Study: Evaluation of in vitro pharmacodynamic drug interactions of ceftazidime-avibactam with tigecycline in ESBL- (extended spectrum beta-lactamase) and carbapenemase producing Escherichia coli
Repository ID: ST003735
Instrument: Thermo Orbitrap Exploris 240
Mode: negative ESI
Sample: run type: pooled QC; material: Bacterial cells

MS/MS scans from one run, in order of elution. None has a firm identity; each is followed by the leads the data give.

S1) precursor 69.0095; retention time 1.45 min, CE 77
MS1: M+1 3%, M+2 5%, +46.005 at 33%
41.015 127
41.999 95 CNO- (loss of HCN)
51.007 28
61.998 22
69.010 999 C2HN2O- (precursor)
Call: Likely formula C2H2N2O ([M-H]-, ion C2HN2O-).

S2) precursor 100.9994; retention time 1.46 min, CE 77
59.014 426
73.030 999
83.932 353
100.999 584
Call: The ion is C2HN2O3-. This scan alone may not settle the call. The spectrum may be mixed.

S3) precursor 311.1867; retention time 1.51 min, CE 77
55.019 15
79.957 635
93.035 28
119.050 225 C8H7O-
167.145 17
170.006 13
183.012 554
184.020 103
197.029 19
198.037 21
207.175 38
219.894 11
223.207 999 C15H27O- (loss of C2O4)
247.208 17
249.186 52 C16H25O2- (loss of CH2O3)
267.197 119 C16H27O3- (loss of CO2)
274.881 74
292.892 15
293.174 15
Call: Likely formula C17H28O5 ([M-H]-, ion C17H27O5-). The spectrum may be mixed.
Candidates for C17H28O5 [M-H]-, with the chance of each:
  11-(2-hydroxy-3,4-dimethyl-5-oxofuran-2-yl)undecanoic acid, CC1=C(C)C(O)(CCCCCCCCCCC(=O)O)OC1=O: 0.19
  COC(C)(C)CCCC(C)CC=C(C(=O)O)C(C)=CC(=O)O: 0.15
  5-oxo-2-(1-oxododecan-2-yl)oxolane-2-carboxylic acid, CCCCCCCCCCC(C=O)C1(C(=O)O)CCC(=O)O1: 0.03
  other: 0.63

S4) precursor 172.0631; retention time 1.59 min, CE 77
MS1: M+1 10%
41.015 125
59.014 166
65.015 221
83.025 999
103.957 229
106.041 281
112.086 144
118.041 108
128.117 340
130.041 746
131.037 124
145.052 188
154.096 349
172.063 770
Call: The ion is C8H6N5-. This scan alone may not settle the call.

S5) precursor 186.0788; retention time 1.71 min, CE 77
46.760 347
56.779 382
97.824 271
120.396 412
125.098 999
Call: The ion is C9H8N5-. This scan alone may not settle the call. Some main peaks are unassigned, so the spectrum may be mixed.

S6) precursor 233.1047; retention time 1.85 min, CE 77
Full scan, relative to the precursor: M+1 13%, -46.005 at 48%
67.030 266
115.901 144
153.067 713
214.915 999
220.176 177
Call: The ion is C11H13N4O2-.

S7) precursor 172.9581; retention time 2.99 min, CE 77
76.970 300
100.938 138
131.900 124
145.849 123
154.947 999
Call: Likely inorganic or metal-containing ion. The spectrum may be mixed.

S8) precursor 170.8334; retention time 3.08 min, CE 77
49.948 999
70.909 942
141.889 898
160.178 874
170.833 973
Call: Likely inorganic or metal-containing ion. The spectrum may be mixed.

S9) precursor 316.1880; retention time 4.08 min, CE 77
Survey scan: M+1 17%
120.067 222 C4H10NO3-
130.087 999 C6H12NO2-
185.166 544 C10H21N2O-
316.190 289 C14H26N3O5- (precursor)
Call: Likely formula C14H27N3O5 ([M-H]-, ion C14H26N3O5-).
Candidates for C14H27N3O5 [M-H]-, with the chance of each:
  Ser-Val-Leu, CC(C)CC(NC(=O)C(NC(=O)C(N)CO)C(C)C)C(=O)O: 0.37
  Ser-Val-Ile, CCC(C)C(NC(=O)C(NC(=O)C(N)CO)C(C)C)C(=O)O: 0.19
  CC(C)CC(NC(=O)C(NC(=O)C(O)CN)C(C)C)C(=O)O: 0.06
  other: 0.38

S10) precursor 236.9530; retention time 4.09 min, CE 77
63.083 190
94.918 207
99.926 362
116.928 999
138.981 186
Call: Likely inorganic or metal-containing ion.

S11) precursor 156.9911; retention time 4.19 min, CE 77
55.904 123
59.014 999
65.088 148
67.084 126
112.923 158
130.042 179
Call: Neutral losses: H3PO4 to 59.014. The spectrum may be mixed.

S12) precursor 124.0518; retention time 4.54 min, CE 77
41.015 903
65.015 575 C3HN2- (loss of C2H5NO)
66.058 550
68.012 596
82.041 999 C3H4N3- (loss of C2H2O)
124.052 605 C5H6N3O- (precursor)
Call: Likely formula C5H7N3O ([M-H]-, ion C5H6N3O-). The spectrum may be mixed.

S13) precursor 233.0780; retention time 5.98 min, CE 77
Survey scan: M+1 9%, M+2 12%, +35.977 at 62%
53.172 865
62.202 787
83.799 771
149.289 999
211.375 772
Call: The ion is C8H13N2O6-. This scan alone may not settle the call. Some main peaks are unassigned, so the spectrum may be mixed.

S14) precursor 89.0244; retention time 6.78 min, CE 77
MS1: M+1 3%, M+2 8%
41.003 29 C2HO- (loss of CH4O2)
43.019 291 C2H3O- (loss of CH2O2)
59.211 32
59.854 32
61.221 31
84.836 26
89.025 999 C3H5O3- (precursor)
Call: The ion is C3H5O3-.

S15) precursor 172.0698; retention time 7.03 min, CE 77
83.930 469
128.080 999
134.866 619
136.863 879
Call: The ion is C8H11O4-. The selected precursor is its M+1 isotope peak. The spectrum may be mixed.

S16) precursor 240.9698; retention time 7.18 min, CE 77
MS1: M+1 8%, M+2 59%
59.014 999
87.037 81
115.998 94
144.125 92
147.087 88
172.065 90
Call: Unassigned.
